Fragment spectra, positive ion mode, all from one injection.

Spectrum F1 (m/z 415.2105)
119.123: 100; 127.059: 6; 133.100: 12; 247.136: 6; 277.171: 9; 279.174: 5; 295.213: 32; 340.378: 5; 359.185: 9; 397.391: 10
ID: Best ion formula, uncertain: C24H31O6+. A better scan would help confirm this. Some main peaks are unassigned, so the spectrum may be mixed. RT = 697 s

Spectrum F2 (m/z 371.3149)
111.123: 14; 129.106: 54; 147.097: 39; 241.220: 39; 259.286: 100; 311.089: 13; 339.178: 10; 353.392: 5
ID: Best ion formula, uncertain: C22H43O4+. A better scan would help confirm this. Some main peaks are unassigned, so the spectrum may be mixed. RT = 697 s

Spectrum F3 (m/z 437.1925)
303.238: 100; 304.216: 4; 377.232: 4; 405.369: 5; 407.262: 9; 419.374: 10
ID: Best ion formula, uncertain: C24H30NaO6+. This ion alone may not settle the call. Some main peaks are unassigned, so the spectrum may be mixed. RT = 698 s

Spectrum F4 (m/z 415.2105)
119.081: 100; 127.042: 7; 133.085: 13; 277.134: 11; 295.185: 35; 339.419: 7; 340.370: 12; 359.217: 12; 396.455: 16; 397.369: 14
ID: Best ion formula, uncertain: C24H31O6+. A better scan would help confirm this. Some main peaks are unassigned, so the spectrum may be mixed. RT = 699 s

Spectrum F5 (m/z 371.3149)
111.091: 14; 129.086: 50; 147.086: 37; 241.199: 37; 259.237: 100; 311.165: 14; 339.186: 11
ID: Best ion formula, uncertain: C22H43O4+. A better scan would help confirm this. Some main peaks are unassigned, so the spectrum may be mixed. RT = 700 s

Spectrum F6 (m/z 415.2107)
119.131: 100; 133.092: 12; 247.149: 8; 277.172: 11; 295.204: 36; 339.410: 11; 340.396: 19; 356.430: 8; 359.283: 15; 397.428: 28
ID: Best ion formula, uncertain: C24H31O6+. A better scan would help confirm this. Some main peaks are unassigned, so the spectrum may be mixed. RT = 700 s

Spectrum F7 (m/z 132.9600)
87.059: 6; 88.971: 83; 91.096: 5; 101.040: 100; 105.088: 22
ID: Likely inorganic or metal-containing ion. A better scan would help confirm this. RT = 700 s

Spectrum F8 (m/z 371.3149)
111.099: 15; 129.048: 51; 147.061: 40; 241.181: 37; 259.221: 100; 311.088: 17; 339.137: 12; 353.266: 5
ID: Best ion formula, uncertain: C22H43O4+. A better scan would help confirm this. Some main peaks are unassigned, so the spectrum may be mixed. RT = 701 s

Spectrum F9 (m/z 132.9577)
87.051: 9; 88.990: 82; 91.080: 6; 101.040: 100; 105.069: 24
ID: Likely inorganic or metal-containing ion. A better scan would help confirm this. RT = 701 s

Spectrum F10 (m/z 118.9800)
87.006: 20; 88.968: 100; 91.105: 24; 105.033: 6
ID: Likely inorganic or metal-containing ion. A better scan would help confirm this. RT = 702 s

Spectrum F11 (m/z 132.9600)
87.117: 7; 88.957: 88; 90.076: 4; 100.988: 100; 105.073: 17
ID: Likely inorganic or metal-containing ion. A better scan would help confirm this. RT = 703 s

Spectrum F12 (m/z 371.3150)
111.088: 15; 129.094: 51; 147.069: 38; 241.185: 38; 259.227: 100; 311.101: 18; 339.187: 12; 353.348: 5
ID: Best ion formula, uncertain: C22H43O4+. A better scan would help confirm this. Some main peaks are unassigned, so the spectrum may be mixed. RT = 703 s

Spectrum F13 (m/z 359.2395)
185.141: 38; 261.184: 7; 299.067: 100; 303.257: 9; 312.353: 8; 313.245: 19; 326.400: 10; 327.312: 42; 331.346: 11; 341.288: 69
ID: Likely siloxane background ion. A better scan would help confirm this. RT = 704 s

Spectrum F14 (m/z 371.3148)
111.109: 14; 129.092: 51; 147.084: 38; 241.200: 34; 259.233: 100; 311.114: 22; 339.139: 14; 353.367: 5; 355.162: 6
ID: Best ion formula, uncertain: C22H43O4+. A better scan would help confirm this. Some main peaks are unassigned, so the spectrum may be mixed. RT = 705 s

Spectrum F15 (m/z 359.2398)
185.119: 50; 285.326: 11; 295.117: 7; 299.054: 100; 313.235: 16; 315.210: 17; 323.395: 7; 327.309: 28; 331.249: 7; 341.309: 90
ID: Likely siloxane background ion. A better scan would help confirm this. RT = 705 s

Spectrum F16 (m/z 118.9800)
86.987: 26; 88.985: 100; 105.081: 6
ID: Likely inorganic or metal-containing ion. A better scan would help confirm this. RT = 706 s

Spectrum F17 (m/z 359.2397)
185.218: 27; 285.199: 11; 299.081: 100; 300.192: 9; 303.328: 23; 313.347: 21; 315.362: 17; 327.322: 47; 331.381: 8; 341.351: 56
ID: Likely siloxane background ion. A better scan would help confirm this. RT = 706 s

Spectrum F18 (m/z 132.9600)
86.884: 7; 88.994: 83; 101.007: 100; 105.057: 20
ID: Likely inorganic or metal-containing ion. A better scan would help confirm this. RT = 707 s

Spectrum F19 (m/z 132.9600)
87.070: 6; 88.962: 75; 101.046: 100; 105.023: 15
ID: Likely inorganic or metal-containing ion. A better scan would help confirm this. RT = 708 s

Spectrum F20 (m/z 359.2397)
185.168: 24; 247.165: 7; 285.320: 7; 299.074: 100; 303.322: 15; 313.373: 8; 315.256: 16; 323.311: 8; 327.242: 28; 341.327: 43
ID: Likely siloxane background ion. A better scan would help confirm this. RT = 708 s

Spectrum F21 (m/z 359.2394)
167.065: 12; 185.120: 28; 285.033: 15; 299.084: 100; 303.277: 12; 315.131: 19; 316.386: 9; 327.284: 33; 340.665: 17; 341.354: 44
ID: Likely siloxane background ion. A better scan would help confirm this. RT = 709 s

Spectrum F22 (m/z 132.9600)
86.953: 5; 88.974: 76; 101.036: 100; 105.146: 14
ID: Likely inorganic or metal-containing ion. A better scan would help confirm this. RT = 709 s

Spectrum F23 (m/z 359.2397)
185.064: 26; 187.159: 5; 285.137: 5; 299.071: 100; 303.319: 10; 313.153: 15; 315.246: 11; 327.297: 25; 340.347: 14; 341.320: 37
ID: Likely siloxane background ion. A better scan would help confirm this. RT = 710 s

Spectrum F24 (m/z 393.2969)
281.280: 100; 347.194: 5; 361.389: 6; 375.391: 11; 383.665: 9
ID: Best ion formula, uncertain: C22H42NaO4+. This ion alone may not settle the call. RT = 710 s

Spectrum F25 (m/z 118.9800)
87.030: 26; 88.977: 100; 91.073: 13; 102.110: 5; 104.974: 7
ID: Likely inorganic or metal-containing ion. A better scan would help confirm this. RT = 710 s

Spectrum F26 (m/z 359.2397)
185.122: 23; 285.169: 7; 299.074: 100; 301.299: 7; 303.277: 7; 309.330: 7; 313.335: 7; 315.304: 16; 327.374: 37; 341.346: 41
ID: Likely siloxane background ion. A better scan would help confirm this. RT = 711 s

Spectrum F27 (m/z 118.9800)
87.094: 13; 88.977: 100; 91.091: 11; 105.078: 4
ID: Likely inorganic or metal-containing ion. A better scan would help confirm this. RT = 711 s

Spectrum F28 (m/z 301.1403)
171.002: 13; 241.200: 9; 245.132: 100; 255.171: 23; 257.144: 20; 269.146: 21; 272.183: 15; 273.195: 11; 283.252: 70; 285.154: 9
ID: Best ion formula, uncertain: C16H22NaO4+. This ion alone may not settle the call. Some main peaks are unassigned, so the spectrum may be mixed. RT = 711 s

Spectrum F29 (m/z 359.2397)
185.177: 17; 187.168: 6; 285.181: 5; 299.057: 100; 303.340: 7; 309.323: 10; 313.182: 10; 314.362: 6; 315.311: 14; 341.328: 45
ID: Likely siloxane background ion. A better scan would help confirm this. RT = 712 s

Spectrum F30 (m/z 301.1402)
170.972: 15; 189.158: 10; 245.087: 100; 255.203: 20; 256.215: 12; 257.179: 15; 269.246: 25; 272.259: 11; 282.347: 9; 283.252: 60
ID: Best ion formula, uncertain: C16H22NaO4+. This ion alone may not settle the call. Some main peaks are unassigned, so the spectrum may be mixed. RT = 712 s

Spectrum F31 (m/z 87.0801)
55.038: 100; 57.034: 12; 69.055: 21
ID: Best ion formula, uncertain: C5H11O+. A better scan would help confirm this. Some main peaks are unassigned, so the spectrum may be mixed. RT = 712 s

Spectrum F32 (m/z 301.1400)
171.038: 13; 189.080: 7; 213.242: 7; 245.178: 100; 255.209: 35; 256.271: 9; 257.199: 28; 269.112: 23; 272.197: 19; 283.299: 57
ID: Best ion formula, uncertain: C16H22NaO4+. This ion alone may not settle the call. Some main peaks are unassigned, so the spectrum may be mixed. RT = 713 s

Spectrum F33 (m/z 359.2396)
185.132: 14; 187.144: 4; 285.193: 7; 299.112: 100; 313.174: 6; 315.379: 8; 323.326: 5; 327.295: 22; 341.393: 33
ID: Likely siloxane background ion. A better scan would help confirm this. RT = 713 s

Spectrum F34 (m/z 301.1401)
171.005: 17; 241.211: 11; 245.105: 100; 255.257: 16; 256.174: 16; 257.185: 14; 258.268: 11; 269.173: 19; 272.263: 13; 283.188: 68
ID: The ion is C16H22NaO4+. This ion alone may not settle the call. Some main peaks are unassigned, so the spectrum may be mixed. RT = 714 s

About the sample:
Organism: Homo sapiens
MS platform: LTQ Orbitrap Velos (Thermo Scientific)
Preparation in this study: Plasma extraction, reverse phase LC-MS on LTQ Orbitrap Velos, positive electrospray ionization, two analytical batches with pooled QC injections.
Material: maternal plasma
Project: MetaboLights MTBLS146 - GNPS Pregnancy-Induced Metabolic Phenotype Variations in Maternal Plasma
